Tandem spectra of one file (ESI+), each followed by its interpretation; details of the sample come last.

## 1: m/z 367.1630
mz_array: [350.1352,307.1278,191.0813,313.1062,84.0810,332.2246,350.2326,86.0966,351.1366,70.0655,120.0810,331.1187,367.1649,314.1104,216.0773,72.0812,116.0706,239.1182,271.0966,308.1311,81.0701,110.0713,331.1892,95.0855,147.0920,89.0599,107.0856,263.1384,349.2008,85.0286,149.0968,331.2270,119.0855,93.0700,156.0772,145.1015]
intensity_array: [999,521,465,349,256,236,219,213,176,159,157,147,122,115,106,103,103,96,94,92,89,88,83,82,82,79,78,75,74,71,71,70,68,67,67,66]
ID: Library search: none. Formula candidates: C16H23N4O6+, score 0.09. Mass differences fit NH3 to 350.1352. Small ions: 149.0968 C10H13O+, 145.1015 C11H13+, 120.0810 C8H10N+, 119.0855 C9H11+, 116.0706 C5H10NO2+, 107.0856 C8H11+, 95.0855 C7H11+, 93.0700 C7H9+, 89.0599 C4H9O2+, 86.0966 C5H12N+, 85.0286 C4H5O2+, 84.0810 C5H10N+, 81.0701 C6H9+, 72.0812 C4H10N+, 70.0655 C4H8N+. Commonly read as 120.0810 (phenylalanine immonium), 86.0966 (leucine or isoleucine immonium), 84.0810 (lysine or pipecolate immonium), though other structures fit. RT 157 s.

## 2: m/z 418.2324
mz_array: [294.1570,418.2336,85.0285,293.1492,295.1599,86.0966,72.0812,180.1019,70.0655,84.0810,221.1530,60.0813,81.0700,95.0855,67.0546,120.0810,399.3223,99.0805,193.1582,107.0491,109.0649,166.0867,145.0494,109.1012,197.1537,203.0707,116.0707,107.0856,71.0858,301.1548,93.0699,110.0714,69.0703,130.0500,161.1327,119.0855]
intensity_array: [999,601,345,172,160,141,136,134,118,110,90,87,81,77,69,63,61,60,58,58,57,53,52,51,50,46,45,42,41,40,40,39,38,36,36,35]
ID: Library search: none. Formula candidates: C22H32N3O5+, score 0.21. Small ions: 120.0810 C8H10N+, 109.1012 C8H13+, 95.0855 C7H11+, 86.0966 C5H12N+, 85.0285 C4H5O2+, 84.0810 C5H10N+, 81.0700 C6H9+, 72.0812 C4H10N+, 70.0655 C4H8N+, 67.0546 C5H7+, 60.0813 C3H10N+. Commonly read as 85.0285 (the acylcarnitine marker), though other structures fit. RT 162 s.

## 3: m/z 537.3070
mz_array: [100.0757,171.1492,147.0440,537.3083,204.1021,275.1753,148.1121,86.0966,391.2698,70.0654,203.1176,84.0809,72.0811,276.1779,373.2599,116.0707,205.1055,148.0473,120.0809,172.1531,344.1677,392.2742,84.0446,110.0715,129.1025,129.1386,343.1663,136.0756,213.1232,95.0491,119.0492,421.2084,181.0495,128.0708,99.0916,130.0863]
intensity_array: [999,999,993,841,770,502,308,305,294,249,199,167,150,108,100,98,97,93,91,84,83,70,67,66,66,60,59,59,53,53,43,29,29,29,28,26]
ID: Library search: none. No formula scored well. Small ions: 148.1121 C10H14N+, 129.1386 C7H17N2+, 120.0809 C8H10N+, 116.0707 C5H10NO2+, 86.0966 C5H12N+, 84.0809 C5H10N+, 84.0446 C4H6NO+, 72.0811 C4H10N+, 70.0654 C4H8N+. Commonly read as 86.0966 (leucine or isoleucine immonium), 84.0809 (lysine or pipecolate immonium), 70.0654 (proline immonium), though other structures fit. RT 154 s.

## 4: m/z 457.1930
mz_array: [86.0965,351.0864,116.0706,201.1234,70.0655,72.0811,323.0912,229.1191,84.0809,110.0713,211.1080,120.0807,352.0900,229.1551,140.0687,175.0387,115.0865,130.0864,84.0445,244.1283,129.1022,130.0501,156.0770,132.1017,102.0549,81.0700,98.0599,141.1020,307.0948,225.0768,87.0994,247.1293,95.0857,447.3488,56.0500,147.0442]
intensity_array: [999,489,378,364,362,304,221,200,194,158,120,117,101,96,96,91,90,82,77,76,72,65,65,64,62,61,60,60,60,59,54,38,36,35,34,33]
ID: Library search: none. No formula scored well. Small ions: 130.0501 C5H8NO3+, 120.0807 C8H10N+, 116.0706 C5H10NO2+, 115.0865 C5H11N2O+, 102.0549 C4H8NO2+, 86.0965 C5H12N+, 84.0809 C5H10N+, 84.0445 C4H6NO+, 81.0700 C6H9+, 72.0811 C4H10N+, 70.0655 C4H8N+. Commonly read as 86.0965 (leucine or isoleucine immonium), 84.0809 (lysine or pipecolate immonium), 70.0655 (proline immonium), though other structures fit. RT 156 s.

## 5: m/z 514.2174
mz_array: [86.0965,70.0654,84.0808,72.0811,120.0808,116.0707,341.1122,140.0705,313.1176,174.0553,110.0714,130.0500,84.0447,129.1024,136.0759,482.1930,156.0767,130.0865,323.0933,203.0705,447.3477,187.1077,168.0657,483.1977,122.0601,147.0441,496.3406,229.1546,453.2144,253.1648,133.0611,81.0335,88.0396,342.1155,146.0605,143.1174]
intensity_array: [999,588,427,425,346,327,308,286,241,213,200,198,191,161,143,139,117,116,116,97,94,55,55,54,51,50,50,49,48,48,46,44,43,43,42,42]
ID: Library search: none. No formula scored well. Mass differences fit CH4O to 482.1930. Small ions: 130.0500 C5H8NO3+, 120.0808 C8H10N+, 116.0707 C5H10NO2+, 86.0965 C5H12N+, 84.0808 C5H10N+, 84.0447 C4H6NO+, 72.0811 C4H10N+, 70.0654 C4H8N+. Commonly read as 120.0808 (phenylalanine immonium), 86.0965 (leucine or isoleucine immonium), 84.0808 (lysine or pipecolate immonium), though other structures fit. RT 146 s.

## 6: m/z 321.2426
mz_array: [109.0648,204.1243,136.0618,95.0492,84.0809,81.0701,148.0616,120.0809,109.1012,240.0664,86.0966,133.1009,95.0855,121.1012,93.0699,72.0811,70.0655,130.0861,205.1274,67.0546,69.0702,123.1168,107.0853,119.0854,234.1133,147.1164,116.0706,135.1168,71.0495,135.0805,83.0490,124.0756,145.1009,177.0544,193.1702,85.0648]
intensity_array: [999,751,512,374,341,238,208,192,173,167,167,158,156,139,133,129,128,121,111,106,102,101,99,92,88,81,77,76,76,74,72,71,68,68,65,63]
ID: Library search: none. No formula scored well. Small ions: 147.1164 C11H15+, 145.1009 C11H13+, 135.1168 C10H15+, 133.1009 C10H13+, 123.1168 C9H15+, 121.1012 C9H13+, 120.0809 C8H10N+, 119.0854 C9H11+, 116.0706 C5H10NO2+, 109.1012 C8H13+, 107.0853 C8H11+, 95.0855 C7H11+, 93.0699 C7H9+, 86.0966 C5H12N+, 84.0809 C5H10N+, 81.0701 C6H9+, 72.0811 C4H10N+, 71.0495 C4H7O+, 70.0655 C4H8N+, 69.0702 C5H9+, 67.0546 C5H7+. Commonly read as 120.0809 (phenylalanine immonium), 86.0966 (leucine or isoleucine immonium), 84.0809 (lysine or pipecolate immonium), though other structures fit. RT 148 s.

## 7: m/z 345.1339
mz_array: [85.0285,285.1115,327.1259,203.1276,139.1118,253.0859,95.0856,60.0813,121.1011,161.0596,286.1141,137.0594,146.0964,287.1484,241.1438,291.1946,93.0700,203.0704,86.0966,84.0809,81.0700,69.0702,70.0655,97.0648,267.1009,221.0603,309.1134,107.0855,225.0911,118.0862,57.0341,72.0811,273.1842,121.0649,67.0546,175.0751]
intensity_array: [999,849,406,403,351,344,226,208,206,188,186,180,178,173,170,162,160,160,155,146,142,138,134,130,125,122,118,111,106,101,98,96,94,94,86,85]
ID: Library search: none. No formula scored well. Mass differences fit 2 H2O to 309.1134, C2H4O2 to 285.1115. Small ions: 146.0964 C10H12N+, 121.1011 C9H13+, 118.0862 C5H12NO2+, 107.0855 C8H11+, 95.0856 C7H11+, 93.0700 C7H9+, 86.0966 C5H12N+, 85.0285 C4H5O2+, 84.0809 C5H10N+, 81.0700 C6H9+, 72.0811 C4H10N+, 70.0655 C4H8N+, 69.0702 C5H9+, 67.0546 C5H7+, 60.0813 C3H10N+, 57.0341 C3H5O+. Commonly read as 86.0966 (leucine or isoleucine immonium), 85.0285 (the acylcarnitine marker), though other structures fit. RT 156 s.

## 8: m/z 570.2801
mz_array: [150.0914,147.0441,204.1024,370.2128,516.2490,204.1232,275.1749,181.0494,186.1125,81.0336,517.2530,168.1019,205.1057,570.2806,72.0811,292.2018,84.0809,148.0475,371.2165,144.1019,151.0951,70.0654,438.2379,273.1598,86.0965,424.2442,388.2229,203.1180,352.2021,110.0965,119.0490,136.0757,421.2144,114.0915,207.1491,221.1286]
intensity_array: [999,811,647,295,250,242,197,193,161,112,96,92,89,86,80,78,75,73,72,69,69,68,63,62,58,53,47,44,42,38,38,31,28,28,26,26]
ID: C30H40N3O8+; most likely C30H39N3O8 as [M+H]+. No structure assigned. Confidence 0.74. RT 148 s.
Fragment ions: 70.0654 C4H8N+; 72.0811 C4H10N+; 81.0336 C5H5O+; 84.0809 C5H10N+; 86.0965 C5H12N+; 144.1019 C7H14NO2+; 147.0441 C9H7O2+; 150.0914 C9H12NO+; 168.1019 C9H14NO2+; 181.0494 C9H9O4+; 186.1125 C9H16NO3+; 203.1180 C12H15N2O+; 204.1024 C12H14NO2+; 204.1232 C9H18NO4+; 273.1598 C16H21N2O2+; 275.1749 C16H23N2O2+; 292.2018 C16H26N3O2+; 352.2021 C21H26N3O2+; 370.2128 C21H28N3O3+; 388.2229 C21H30N3O4+; 424.2442 C21H34N3O6+; 438.2379 C25H32N3O4+; 516.2490 C30H34N3O5+; 570.2806 C30H40N3O8+ (precursor)

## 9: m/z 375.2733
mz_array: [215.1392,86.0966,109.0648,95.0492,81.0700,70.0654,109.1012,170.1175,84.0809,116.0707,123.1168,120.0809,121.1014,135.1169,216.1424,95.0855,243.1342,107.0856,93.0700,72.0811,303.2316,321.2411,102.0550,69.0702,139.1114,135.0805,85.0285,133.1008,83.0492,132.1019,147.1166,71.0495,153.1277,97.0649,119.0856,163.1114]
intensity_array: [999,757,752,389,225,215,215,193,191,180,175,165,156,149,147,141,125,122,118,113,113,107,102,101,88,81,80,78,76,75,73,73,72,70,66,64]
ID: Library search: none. No formula scored well. Mass differences fit 3 H2O to 321.2411. Small ions: 153.1277 C10H17O+, 147.1166 C11H15+, 135.1169 C10H15+, 133.1008 C10H13+, 123.1168 C9H15+, 121.1014 C9H13+, 120.0809 C8H10N+, 119.0856 C9H11+, 116.0707 C5H10NO2+, 109.1012 C8H13+, 107.0856 C8H11+, 102.0550 C4H8NO2+, 95.0855 C7H11+, 93.0700 C7H9+, 86.0966 C5H12N+, 85.0285 C4H5O2+, 84.0809 C5H10N+, 81.0700 C6H9+, 72.0811 C4H10N+, 71.0495 C4H7O+, 70.0654 C4H8N+, 69.0702 C5H9+. Commonly read as 120.0809 (phenylalanine immonium), 86.0966 (leucine or isoleucine immonium), 84.0809 (lysine or pipecolate immonium), though other structures fit. RT 148 s.

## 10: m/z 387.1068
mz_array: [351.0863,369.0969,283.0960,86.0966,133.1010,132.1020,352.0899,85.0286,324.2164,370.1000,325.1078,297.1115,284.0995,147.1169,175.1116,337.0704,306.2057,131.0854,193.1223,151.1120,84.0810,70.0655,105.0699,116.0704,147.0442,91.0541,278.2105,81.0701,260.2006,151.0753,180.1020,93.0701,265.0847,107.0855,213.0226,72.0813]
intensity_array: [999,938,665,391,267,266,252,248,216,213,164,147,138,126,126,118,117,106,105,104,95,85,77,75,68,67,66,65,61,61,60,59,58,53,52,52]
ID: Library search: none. Formula candidates: C12H23N2O10S+, score 0.08. Mass differences fit H2O to 369.0969, 2 H2O to 351.0863. Small ions: 147.1169 C11H15+, 133.1010 C10H13+, 131.0854 C10H11+, 116.0704 C5H10NO2+, 107.0855 C8H11+, 105.0699 C8H9+, 93.0701 C7H9+, 91.0541 C7H7+, 86.0966 C5H12N+, 85.0286 C4H5O2+, 84.0810 C5H10N+, 81.0701 C6H9+, 72.0813 C4H10N+, 70.0655 C4H8N+. Commonly read as 86.0966 (leucine or isoleucine immonium), though other structures fit. RT 167 s.

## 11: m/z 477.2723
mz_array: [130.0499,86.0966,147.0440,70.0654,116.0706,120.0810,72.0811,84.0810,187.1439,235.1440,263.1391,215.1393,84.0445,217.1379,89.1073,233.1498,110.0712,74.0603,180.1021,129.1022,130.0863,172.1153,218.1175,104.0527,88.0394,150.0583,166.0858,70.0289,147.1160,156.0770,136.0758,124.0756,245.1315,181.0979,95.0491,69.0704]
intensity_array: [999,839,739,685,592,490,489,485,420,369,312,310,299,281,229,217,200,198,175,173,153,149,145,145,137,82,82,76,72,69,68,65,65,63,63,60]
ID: [M+H]+ of C21H40N4O6S; a weak lead is CCC(C)C(NC(=O)C(N)CCSC)C(=O)NC(C(=O)NC(CC(C)C)C(=O)O)C(C)O or something close to it. A better scan would help confirm this. Confidence 0.50. RT 161 s.
Fragment ions: 69.0704 C5H9+; 70.0289 C3H4NO+; 70.0654 C4H8N+; 72.0811 C4H10N+; 74.0603 C3H8NO+; 84.0445 C4H6NO+; 84.0810 C5H10N+; 86.0966 C5H12N+; 88.0394 C3H6NO2+; 89.1073 C4H13N2+; 95.0491 C6H7O+; 104.0527 C4H10NS+; 110.0712 C5H8N3+; 116.0706 C5H10NO2+; 120.0810 C8H10N+; 124.0756 C7H10NO+; 129.1022 C6H13N2O+; 130.0499 C5H8NO3+; 130.0863 C6H12NO2+; 136.0758 C8H10NO+; 147.0440 C9H7O2+; 147.1160 C11H15+; 150.0583 C5H12NO2S+; 156.0770 C6H10N3O2+; 166.0858 C9H12NO2+; 172.1153 C9H18NS+; 180.1021 C10H14NO2+; 181.0979 C9H13N2O2+; 187.1439 C9H19N2O2+; 215.1393 C10H19N2O3+; 217.1379 C10H21N2OS+; 218.1175 C13H16NO2+; 233.1498 C10H21N2O4+; 235.1440 C13H19N2O2+

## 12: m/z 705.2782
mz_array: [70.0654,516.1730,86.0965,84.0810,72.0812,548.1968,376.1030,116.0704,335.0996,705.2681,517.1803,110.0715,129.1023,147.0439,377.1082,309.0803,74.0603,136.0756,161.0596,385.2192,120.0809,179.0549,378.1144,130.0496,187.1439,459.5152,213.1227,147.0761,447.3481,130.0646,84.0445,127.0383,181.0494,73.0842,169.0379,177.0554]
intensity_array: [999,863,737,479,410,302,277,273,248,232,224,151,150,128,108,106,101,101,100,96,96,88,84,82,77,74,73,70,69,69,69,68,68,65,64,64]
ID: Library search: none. No formula scored well. Small ions: 147.0761 C5H11N2O3+, 130.0646 C9H8N+, 130.0496 C5H8NO3+, 120.0809 C8H10N+, 116.0704 C5H10NO2+, 86.0965 C5H12N+, 84.0810 C5H10N+, 84.0445 C4H6NO+, 74.0603 C3H8NO+, 72.0812 C4H10N+, 70.0654 C4H8N+. Commonly read as 86.0965 (leucine or isoleucine immonium), 84.0810 (lysine or pipecolate immonium), 70.0654 (proline immonium), though other structures fit. RT 152 s.

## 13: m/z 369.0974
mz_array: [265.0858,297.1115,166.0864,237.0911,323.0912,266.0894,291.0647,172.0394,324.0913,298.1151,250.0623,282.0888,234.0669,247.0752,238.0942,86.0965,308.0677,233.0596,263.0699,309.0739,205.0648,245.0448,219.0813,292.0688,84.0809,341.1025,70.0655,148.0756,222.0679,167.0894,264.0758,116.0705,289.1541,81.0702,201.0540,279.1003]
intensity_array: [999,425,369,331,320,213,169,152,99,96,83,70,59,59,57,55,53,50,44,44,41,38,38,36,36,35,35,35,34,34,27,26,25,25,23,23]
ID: Ion formula probably C20H17O7+. Confidence 0.63. RT 153 s.
Structure candidates for C20H18O8 [M+H-H2O]+, most likely first: DCA-CC, COc1cc(C2Oc3c(OC)cc(C=CC(=O)O)cc3C2C(=O)O)ccc1O (0.09); COc1cc(C=C2C(=O)OC(c3ccc(O)c(OC)c3)C2C(=O)O)ccc1O (0.07); Dehydrodiferulic dilactone, COc1cc(C2OC(=O)C3C(c4ccc(O)c(OC)c4)OC(=O)C23)ccc1O (0.07); COc1cc(C=C(C(=O)O)C(=Cc2ccc(O)c(OC)c2)C(=O)O)ccc1O (0.03); not listed (0.74)
Fragment ions: 205.0648 C15H9O+; 233.0596 C16H9O2+; 237.0911 C16H13O2+; 247.0752 C17H11O2+; 263.0699 C17H11O3+; 265.0858 C17H13O3+; 291.0647 C18H11O4+; 297.1115 C18H17O4+; 309.0739 C18H13O5+; 323.0912 C19H15O5+

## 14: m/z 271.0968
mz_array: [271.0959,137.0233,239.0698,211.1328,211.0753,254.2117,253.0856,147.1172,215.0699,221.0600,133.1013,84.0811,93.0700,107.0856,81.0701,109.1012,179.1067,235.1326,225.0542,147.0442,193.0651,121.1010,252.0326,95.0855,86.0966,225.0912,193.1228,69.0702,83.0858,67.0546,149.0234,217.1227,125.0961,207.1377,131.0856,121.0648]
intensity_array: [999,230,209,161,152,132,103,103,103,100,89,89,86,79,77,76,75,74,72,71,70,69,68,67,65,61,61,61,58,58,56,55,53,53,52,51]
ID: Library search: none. No formula scored well. Mass differences fit H2O to 253.0856, CH4O to 239.0698, C2H6O to 225.0542, C2H4O2 to 211.0753. Small ions: 133.1013 C10H13+, 131.0856 C10H11+, 107.0856 C8H11+, 93.0700 C7H9+, 86.0966 C5H12N+, 84.0811 C5H10N+, 83.0858 C6H11+, 81.0701 C6H9+, 69.0702 C5H9+, 67.0546 C5H7+. Commonly read as 86.0966 (leucine or isoleucine immonium), 84.0811 (lysine or pipecolate immonium), though other structures fit. RT 164 s.

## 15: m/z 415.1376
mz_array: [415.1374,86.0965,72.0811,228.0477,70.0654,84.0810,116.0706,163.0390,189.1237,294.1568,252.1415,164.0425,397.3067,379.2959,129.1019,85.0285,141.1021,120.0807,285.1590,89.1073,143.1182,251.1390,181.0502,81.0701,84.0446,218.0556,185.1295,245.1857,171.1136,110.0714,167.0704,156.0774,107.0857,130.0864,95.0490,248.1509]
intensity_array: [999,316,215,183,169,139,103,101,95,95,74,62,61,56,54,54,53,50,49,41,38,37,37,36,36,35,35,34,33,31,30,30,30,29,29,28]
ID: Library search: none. No formula scored well. Small ions: 143.1182 C7H15N2O+, 120.0807 C8H10N+, 116.0706 C5H10NO2+, 107.0857 C8H11+, 89.1073 C4H13N2+, 86.0965 C5H12N+, 85.0285 C4H5O2+, 84.0810 C5H10N+, 84.0446 C4H6NO+, 81.0701 C6H9+, 72.0811 C4H10N+, 70.0654 C4H8N+. Commonly read as 120.0807 (phenylalanine immonium), 86.0965 (leucine or isoleucine immonium), 84.0810 (lysine or pipecolate immonium), though other structures fit. RT 154 s.

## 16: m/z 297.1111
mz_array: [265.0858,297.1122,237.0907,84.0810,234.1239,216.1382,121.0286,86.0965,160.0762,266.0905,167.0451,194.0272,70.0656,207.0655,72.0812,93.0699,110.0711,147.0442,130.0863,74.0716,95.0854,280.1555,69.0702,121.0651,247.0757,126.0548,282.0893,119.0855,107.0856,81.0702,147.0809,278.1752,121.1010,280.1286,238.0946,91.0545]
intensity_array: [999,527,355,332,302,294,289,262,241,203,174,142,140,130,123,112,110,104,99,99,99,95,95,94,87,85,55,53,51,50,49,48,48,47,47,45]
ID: Ion formula probably C13H18ClN4O2+. Confidence 0.55. RT 154 s.
Fragment ions: 69.0702 C5H9+; 70.0656 C4H8N+; 72.0812 C4H10N+; 81.0702 C6H9+; 84.0810 C5H10N+; 86.0965 C5H12N+; 91.0545 C7H7+; 93.0699 C7H9+; 95.0854 C7H11+; 107.0856 C8H11+; 110.0711 C5H8N3+; 119.0855 C9H11+; 121.0651 C8H9O+; 121.1010 C9H13+; 126.0548 C6H8NO2+; 130.0863 C6H12NO2+; 147.0809 C10H11O+; 160.0762 C10H10NO+; 207.0655 C6H12ClN4O2+; 216.1382 C12H16N4+•; 234.1239 C12H16N3O2+; 237.0907 C11H14ClN4+; 247.0757 C12H12ClN4+; 265.0858 C12H14ClN4O+; 297.1122 C13H18ClN4O2+ (precursor)

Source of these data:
Species: Mus musculus
Acquired on: Q Exactive
Study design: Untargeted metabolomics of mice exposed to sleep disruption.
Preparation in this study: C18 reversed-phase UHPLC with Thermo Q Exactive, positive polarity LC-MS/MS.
Treatment: sleep disruption (group not specified)
Method: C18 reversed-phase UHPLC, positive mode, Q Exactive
Strain: C57BL/6N
Title: ONR MouseStudy
